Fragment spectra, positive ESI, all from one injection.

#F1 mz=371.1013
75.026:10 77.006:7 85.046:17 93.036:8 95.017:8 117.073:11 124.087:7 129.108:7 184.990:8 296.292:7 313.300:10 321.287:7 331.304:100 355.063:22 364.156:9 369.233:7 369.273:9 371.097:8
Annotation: Reads as siloxane background ion. A better scan would help confirm this. (p = 0.93). Retention time: 9.5 min.

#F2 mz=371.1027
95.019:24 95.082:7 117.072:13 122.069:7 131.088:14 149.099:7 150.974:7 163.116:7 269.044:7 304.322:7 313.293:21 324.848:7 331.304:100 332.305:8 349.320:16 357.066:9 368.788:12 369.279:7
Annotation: Reads as siloxane background ion. A better scan would help confirm this. (p = 0.87). Retention time: 9.5 min.

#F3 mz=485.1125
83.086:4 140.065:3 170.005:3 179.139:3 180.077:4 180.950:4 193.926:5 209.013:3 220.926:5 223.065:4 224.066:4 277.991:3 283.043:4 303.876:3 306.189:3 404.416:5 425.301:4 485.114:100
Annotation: Ion formula probably C23H21F3N2NaO3S+. This ion alone may not settle the call. Retention time: 9.6 min.

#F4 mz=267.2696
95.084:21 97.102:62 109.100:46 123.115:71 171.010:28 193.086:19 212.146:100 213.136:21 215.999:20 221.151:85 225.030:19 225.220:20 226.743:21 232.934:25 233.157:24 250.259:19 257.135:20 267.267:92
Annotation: Ion formula probably C18H35O+. A better scan would help confirm this. Some main peaks are unassigned, so the spectrum may be mixed. Retention time: 9.6 min.

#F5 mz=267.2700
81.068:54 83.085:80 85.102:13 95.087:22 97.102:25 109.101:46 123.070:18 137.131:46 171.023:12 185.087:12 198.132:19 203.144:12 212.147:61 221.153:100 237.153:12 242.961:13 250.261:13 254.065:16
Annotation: Ion formula probably C18H35O+. A better scan would help confirm this. Some main peaks are unassigned, so the spectrum may be mixed. Retention time: 9.7 min.

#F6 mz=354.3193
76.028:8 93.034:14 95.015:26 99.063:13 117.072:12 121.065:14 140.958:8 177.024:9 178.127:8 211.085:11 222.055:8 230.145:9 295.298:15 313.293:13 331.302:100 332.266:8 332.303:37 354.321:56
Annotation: Fragments with one fitting formula: 121.065 C8H9O+, 93.034 C6H5O+. Retention time: 9.7 min.

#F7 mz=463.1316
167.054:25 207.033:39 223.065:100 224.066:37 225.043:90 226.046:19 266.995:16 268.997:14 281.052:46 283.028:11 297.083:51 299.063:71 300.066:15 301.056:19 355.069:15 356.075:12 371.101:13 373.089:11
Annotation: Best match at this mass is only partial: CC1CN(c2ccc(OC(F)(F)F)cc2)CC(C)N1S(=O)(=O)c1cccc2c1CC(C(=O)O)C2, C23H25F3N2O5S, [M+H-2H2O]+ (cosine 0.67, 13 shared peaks). Retention time: 9.7 min.

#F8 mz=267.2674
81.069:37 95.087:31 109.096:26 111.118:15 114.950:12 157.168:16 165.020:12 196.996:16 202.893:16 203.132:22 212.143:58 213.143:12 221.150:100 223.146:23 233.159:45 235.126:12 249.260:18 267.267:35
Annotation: Ion formula probably C18H35O+. A better scan would help confirm this. Some main peaks are unassigned, so the spectrum may be mixed. Retention time: 9.7 min.

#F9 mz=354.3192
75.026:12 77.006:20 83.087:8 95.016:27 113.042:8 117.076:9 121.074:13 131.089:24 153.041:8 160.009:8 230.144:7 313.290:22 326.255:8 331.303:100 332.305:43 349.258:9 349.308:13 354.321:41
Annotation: Unassigned. Retention time: 9.7 min.

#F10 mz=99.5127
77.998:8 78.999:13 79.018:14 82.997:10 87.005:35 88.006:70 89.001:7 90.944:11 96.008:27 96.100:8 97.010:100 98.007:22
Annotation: Unassigned. Retention time: 9.7 min.

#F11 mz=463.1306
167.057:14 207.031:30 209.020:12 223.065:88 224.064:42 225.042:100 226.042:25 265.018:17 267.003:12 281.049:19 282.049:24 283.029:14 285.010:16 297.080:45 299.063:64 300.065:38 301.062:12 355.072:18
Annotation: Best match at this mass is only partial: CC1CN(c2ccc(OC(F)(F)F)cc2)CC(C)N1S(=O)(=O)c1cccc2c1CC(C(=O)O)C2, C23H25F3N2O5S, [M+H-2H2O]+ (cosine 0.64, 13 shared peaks). Retention time: 9.7 min.

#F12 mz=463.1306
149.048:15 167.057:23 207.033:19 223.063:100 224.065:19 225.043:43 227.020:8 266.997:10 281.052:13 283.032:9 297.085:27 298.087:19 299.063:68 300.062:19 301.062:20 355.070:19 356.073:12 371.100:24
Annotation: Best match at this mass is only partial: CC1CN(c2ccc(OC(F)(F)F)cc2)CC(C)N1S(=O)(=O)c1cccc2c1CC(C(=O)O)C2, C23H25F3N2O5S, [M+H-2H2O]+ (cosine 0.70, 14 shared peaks). Retention time: 9.7 min.

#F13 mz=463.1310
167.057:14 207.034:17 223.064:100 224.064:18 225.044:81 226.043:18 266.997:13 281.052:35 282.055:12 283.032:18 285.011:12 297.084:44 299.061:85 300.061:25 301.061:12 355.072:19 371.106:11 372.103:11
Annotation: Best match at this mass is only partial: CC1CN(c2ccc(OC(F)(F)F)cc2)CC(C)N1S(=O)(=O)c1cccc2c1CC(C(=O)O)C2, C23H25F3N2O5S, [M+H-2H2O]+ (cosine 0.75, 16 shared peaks). Retention time: 9.8 min.

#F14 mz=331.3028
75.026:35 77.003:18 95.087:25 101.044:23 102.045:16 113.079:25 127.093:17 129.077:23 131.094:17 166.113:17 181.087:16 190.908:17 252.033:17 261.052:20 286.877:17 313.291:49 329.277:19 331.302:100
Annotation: Unassigned. Retention time: 9.8 min.

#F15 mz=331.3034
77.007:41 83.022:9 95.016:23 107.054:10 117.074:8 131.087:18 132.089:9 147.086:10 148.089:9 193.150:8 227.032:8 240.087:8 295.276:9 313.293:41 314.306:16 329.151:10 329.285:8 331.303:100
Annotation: Neutral losses: H2O to 313.293. Retention time: 9.8 min.

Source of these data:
Mass spectrometer: maXis 4G
Run type: blank
Study: Nobel twin study blood plasma
Tags: blood, serum, twins, NAFLD, Cirrhosis
